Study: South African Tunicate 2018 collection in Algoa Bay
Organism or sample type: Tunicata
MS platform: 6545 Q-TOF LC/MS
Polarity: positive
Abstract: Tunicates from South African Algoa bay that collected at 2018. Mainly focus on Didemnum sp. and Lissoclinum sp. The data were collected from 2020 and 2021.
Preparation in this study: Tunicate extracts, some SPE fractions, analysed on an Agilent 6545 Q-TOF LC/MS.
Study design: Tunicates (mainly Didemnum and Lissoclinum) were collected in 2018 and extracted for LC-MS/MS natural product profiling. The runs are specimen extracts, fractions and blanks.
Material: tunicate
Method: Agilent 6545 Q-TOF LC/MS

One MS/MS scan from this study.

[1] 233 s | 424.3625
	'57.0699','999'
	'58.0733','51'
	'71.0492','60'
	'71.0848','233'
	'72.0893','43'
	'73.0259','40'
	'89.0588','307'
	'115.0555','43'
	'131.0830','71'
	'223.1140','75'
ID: [M+NH4]+ of C22H46O6; probably Laureth-5, CCCCCCCCCCCCOCCOCCOCCOCCOCCO or a near isomer. Class: Organooxygen compounds. This scan alone may not settle the call.
Fragment ions: m/z 71.0848 C5H11+; m/z 71.0492 C4H7O+; m/z 57.0699 C4H9+
Structure candidates for C22H46O6 [M+NH4]+, most likely first: Laureth-5, CCCCCCCCCCCCOCCOCCOCCOCCOCCO 44%; CCCCCCCCCCC(C)OCCOCCOCCOCCOCCO 15%; CCCCCCCCCC(CC)OCCOCCOCCOCCOCCO 8%; CCCCCCCC(CCCC)OCCOCCOCCOCCOCCO 4%; none of these 29%
